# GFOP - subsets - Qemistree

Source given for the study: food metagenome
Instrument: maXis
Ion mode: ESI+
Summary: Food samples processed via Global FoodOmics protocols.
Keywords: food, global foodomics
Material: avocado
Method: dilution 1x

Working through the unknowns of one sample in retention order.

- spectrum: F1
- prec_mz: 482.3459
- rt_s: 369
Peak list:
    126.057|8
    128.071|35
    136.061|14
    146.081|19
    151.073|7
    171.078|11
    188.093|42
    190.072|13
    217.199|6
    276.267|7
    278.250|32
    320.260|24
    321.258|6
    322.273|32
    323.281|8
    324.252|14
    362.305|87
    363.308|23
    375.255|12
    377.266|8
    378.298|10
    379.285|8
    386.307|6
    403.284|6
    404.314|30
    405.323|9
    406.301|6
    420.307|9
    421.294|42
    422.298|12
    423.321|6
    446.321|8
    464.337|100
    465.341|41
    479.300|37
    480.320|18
Neutral losses: H2O to 464.337. By mass alone: 146.081 C6H12NO3+, 128.071 C6H10NO2+.

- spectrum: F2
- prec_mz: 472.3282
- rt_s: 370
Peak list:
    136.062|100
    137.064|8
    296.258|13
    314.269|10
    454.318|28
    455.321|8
Neutral losses: H2O to 454.318. Formula candidates: C26H42N5O3+ (74% of fragment height). The first would be C26H41N5O3 as [M+H]+. If C26H42N5O3+: main product ions: 454.318 C26H40N5O2+, 314.269 C18H36NO3+, 296.258 C18H34NO2+, 136.062 C5H6N5+.

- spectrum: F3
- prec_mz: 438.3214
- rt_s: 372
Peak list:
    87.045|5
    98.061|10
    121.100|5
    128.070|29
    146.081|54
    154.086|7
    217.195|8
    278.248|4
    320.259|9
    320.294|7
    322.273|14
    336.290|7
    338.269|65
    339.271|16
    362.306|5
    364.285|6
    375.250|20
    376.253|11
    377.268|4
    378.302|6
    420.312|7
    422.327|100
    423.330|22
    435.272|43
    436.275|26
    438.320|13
Composition C25H44NO5+; not identified further.
